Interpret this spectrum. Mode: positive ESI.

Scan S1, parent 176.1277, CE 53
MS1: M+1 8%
* 57.0340 = 226 = C3H5O+ loss of C5H13NO2
* 58.0656 = 139 = C3H8N+ loss of C5H10O3
* 60.0811 = 142 = C3H10N+ loss of C5H8O3
* 85.0288 = 567 = C4H5O2+ loss of C4H13NO
* 91.9516 = 84
* 115.0542 = 110
* 117.0550 = 999 = C5H9O3+ loss of C3H9N
* 141.0703 = 370
* 142.0784 = 149
* 176.1284 = 601 = C8H18NO3+ (precursor)
-> Tentatively [(2R)-2-hydroxy-4-methoxy-4-oxobutyl]-trimethylazanium, COC(=O)CC(O)C[N+](C)(C)C (C8H18NO3, [M]+). Elutes at 6.3 min.
Possible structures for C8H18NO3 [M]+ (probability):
[(2R)-2-hydroxy-4-methoxy-4-oxobutyl]-trimethylazanium, COC(=O)CC(O)C[N+](C)(C)C (0.54)
not listed (0.46)

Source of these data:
Species: Rattus norvegicus
Mass spectrometer: Thermo Q Exactive Orbitrap
Time: 3 weeks treatment
Material: serum
Treatment: vehicle (saline)
Health: control (group housed)
Sample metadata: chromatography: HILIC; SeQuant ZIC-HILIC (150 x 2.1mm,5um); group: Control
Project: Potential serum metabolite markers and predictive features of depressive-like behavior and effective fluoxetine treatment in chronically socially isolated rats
